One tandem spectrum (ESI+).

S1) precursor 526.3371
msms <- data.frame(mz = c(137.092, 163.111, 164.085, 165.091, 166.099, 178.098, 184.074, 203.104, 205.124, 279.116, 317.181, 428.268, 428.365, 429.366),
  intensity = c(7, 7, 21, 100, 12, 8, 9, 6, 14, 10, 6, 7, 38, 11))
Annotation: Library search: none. Formula: undetermined. Fragments with one fitting formula: 165.091 C10H13O2+, 163.111 C11H15O+. It comes off at 10.2 min.

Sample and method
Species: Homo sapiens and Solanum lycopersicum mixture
Instrument: maXis
Study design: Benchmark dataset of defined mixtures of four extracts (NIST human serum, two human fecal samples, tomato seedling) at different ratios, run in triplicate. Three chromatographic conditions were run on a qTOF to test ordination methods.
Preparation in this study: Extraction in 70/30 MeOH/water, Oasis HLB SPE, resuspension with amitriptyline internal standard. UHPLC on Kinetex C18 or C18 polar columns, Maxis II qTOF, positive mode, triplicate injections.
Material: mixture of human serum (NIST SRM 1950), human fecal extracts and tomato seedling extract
Extract: 70/30 methanol/water, SPE Oasis HLB
Serum percent: 0
Dataset: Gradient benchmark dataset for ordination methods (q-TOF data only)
